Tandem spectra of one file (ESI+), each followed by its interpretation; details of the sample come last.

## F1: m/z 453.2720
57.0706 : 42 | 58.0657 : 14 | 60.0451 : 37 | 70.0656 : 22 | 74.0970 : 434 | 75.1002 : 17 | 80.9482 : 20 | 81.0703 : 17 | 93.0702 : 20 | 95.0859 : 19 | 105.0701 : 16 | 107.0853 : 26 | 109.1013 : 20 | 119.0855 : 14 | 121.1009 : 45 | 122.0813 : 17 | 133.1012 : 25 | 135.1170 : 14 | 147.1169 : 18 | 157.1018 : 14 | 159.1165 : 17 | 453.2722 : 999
Fragments with one fitting formula: 107.0853 C8H11+. Retention 311 s.

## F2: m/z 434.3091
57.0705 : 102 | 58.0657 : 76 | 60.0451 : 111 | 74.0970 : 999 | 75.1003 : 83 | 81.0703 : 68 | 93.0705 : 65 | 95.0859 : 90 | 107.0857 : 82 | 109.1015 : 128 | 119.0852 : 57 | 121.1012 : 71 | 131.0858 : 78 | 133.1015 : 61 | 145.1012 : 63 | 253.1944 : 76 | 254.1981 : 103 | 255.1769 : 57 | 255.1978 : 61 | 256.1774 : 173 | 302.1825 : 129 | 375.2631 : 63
Best ion formula, uncertain: C25H41N2O4+. The selected precursor is its M+1 isotope peak. Retention 312 s.

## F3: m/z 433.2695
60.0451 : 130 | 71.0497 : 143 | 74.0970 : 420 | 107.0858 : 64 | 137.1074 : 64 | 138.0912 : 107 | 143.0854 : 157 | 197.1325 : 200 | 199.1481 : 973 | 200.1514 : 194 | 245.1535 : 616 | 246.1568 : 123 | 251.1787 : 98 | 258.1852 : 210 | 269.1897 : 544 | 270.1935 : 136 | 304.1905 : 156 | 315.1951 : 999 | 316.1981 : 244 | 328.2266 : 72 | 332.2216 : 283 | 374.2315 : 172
Best ion formula, uncertain: C24H37N2O5+. Retention 317 s.
Peak assignments: 332.2216 C20H30NO3+; 328.2266 C21H30NO2+; 315.1951 C20H27O3+; 304.1905 C18H26NO3+; 269.1897 C19H25O+; 258.1852 C17H24NO+; 251.1787 C19H23+; 245.1535 C16H21O2+; 199.1481 C15H19+; 197.1325 C15H17+; 143.0854 C11H11+; 138.0912 C8H12NO+; 137.1074 C8H13N2+; 107.0858 C8H11+; 74.0970 C4H12N+; 71.0497 C4H7O+; 60.0451 C2H6NO+

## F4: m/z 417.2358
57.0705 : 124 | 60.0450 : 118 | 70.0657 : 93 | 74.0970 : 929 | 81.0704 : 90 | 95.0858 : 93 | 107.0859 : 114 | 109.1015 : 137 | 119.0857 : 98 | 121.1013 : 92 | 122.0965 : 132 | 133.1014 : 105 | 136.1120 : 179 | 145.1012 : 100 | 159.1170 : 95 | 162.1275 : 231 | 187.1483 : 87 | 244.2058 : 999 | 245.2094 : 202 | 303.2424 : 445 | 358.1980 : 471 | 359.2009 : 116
Fragments with one fitting formula: 162.1275 C11H16N+, 136.1120 C9H14N+, 122.0965 C8H12N+, 119.0857 C9H11+, 109.1015 C8H13+, 107.0859 C8H11+, 95.0858 C7H11+, 81.0704 C6H9+. Retention 319 s.

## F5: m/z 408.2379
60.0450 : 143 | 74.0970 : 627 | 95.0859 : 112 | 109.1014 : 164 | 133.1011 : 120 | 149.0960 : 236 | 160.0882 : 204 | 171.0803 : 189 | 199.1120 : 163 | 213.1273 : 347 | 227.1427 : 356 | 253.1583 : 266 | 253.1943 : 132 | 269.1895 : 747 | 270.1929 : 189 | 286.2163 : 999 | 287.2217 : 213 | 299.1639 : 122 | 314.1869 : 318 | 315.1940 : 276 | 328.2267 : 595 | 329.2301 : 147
Best ion formula, uncertain: C22H34NO6+. Retention 321 s.
Peak assignments: 328.2267 C21H30NO2+; 299.1639 C19H23O3+; 286.2163 C19H28NO+; 269.1895 C19H25O+; 227.1427 C16H19O+; 213.1273 C15H17O+; 199.1120 C14H15O+; 171.0803 C12H11O+; 160.0882 C11H12O+•; 149.0960 C10H13O+; 109.1014 C8H13+; 95.0859 C7H11+; 74.0970 C4H12N+; 60.0450 C2H6NO+

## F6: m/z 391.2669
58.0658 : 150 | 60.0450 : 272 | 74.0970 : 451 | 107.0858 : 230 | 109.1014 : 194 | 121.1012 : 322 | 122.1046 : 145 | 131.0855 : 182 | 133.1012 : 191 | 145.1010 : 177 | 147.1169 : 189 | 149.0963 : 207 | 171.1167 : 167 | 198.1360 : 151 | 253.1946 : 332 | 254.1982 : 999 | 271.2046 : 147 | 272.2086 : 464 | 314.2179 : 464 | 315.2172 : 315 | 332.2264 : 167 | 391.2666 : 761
Best ion formula, uncertain: C23H36NO4+. The selected precursor is its M+1 isotope peak. Retention 322 s.

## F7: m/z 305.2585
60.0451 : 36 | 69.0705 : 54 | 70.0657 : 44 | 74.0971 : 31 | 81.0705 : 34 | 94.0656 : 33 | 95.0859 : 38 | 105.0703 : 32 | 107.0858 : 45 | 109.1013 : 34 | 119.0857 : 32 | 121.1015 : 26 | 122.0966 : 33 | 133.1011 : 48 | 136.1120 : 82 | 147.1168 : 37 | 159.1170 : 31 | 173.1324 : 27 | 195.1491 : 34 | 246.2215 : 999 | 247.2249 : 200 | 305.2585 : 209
Best ion formula, uncertain: C19H33N2O+. Retention 323 s.
Peak assignments: 305.2585 C19H33N2O+ precursor; 246.2215 C17H28N+; 136.1120 C9H14N+; 107.0858 C8H11+; 70.0657 C4H8N+; 69.0705 C5H9+

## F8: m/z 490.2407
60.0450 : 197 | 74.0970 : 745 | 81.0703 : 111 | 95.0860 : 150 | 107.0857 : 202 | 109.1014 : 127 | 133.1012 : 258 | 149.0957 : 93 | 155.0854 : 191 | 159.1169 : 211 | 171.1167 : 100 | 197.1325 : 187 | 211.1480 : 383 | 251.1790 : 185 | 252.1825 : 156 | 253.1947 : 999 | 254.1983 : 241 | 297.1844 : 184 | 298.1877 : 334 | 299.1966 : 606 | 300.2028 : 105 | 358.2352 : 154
Fragments with one fitting formula: 155.0854 C12H11+, 109.1014 C8H13+, 107.0857 C8H11+, 95.0860 C7H11+, 81.0703 C6H9+. Retention 329 s.

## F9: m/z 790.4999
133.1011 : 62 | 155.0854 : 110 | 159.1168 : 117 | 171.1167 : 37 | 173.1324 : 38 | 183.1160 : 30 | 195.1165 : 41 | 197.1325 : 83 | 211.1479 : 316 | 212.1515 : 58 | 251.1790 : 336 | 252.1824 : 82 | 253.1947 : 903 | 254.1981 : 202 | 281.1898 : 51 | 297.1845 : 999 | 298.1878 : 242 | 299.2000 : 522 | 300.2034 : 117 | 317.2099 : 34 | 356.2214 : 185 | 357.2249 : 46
Fragments with one fitting formula: 155.0854 C12H11+. Retention 331 s.

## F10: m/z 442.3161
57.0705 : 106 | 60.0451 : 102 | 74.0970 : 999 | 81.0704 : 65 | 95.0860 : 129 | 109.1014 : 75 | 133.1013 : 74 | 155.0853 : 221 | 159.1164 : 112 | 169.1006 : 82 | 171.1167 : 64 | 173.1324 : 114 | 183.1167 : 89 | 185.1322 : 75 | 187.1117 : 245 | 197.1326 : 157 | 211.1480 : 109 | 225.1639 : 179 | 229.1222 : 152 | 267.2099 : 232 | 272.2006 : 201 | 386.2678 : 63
Best ion formula, uncertain: C24H44NO6+. Retention 333 s.
Peak assignments: 229.1222 C15H17O2+; 225.1639 C17H21+; 211.1480 C16H19+; 197.1326 C15H17+; 187.1117 C13H15O+; 183.1167 C14H15+; 169.1006 C13H13+; 155.0853 C12H11+; 109.1014 C8H13+; 95.0860 C7H11+; 81.0704 C6H9+; 74.0970 C4H12N+; 60.0451 C2H6NO+; 57.0705 C4H9+

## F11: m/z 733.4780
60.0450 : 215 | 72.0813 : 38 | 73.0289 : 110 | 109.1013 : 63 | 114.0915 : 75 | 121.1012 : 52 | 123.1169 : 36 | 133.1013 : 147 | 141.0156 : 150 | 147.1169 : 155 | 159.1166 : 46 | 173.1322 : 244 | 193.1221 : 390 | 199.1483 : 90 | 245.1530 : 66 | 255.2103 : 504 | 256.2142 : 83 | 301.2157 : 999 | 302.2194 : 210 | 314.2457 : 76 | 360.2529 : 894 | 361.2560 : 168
Fragments with one fitting formula: 114.0915 C6H12NO+, 109.1013 C8H13+, 73.0289 C3H5O2+. Retention 339 s.

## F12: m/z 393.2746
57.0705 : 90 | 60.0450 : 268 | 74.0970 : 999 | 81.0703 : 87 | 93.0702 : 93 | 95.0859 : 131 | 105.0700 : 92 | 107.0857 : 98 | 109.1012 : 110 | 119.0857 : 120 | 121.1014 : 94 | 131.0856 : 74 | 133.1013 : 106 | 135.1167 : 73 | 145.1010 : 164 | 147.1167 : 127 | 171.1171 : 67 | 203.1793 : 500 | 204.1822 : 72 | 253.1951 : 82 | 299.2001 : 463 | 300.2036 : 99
Best ion formula, uncertain: C22H37N2O4+. Retention 341 s.
Peak assignments: 299.2001 C20H27O2+; 253.1951 C19H25+; 203.1793 C15H23+; 119.0857 C9H11+; 109.1012 C8H13+; 107.0857 C8H11+; 105.0700 C8H9+; 95.0859 C7H11+; 93.0702 C7H9+; 81.0703 C6H9+; 74.0970 C4H12N+; 60.0450 C2H6NO+; 57.0705 C4H9+

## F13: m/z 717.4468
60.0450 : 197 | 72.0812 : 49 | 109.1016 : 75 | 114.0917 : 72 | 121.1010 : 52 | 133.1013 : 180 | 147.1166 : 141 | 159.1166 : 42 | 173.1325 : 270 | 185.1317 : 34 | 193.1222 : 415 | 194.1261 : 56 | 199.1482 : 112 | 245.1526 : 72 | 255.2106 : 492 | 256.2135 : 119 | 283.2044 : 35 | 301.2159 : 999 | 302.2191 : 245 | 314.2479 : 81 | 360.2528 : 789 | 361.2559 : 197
Fragments with one fitting formula: 114.0917 C6H12NO+, 109.1016 C8H13+. Retention 341 s.

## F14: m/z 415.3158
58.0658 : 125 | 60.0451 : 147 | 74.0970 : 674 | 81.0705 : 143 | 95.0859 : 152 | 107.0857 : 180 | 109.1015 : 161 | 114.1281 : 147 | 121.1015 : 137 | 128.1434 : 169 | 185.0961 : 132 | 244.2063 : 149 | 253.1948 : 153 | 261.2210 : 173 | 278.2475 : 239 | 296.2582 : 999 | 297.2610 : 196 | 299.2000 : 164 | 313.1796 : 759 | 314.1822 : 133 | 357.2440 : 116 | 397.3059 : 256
Losses from the precursor: H2O to 397.3059. Fragments with one fitting formula: 128.1434 C8H18N+, 114.1281 C7H16N+, 109.1015 C8H13+, 107.0857 C8H11+, 95.0859 C7H11+. Retention 342 s.

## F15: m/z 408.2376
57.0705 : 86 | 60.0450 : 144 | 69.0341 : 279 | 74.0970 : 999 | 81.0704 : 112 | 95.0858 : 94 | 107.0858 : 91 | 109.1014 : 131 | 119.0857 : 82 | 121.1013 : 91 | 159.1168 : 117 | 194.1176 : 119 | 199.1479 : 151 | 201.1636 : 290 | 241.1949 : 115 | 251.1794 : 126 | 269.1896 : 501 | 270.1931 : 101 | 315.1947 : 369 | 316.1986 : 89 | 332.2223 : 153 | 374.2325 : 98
Best ion formula, uncertain: C22H34NO6+. Retention 344 s.
Peak assignments: 332.2223 C20H30NO3+; 269.1896 C19H25O+; 251.1794 C19H23+; 241.1949 C18H25+; 201.1636 C15H21+; 199.1479 C15H19+; 194.1176 C11H16NO2+; 119.0857 C9H11+; 109.1014 C8H13+; 107.0858 C8H11+; 95.0858 C7H11+; 81.0704 C6H9+; 74.0970 C4H12N+; 69.0341 C4H5O+; 60.0450 C2H6NO+; 57.0705 C4H9+

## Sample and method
Source given for the study: environmental samples
Mass spectrometer: Q Exactive HF
Preparation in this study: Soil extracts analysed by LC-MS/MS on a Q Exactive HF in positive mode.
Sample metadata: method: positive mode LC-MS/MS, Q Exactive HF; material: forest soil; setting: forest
Title: Tuebingen Forest Soil Meta-Metabolome
Tags: Soil, Meta-Metabolome
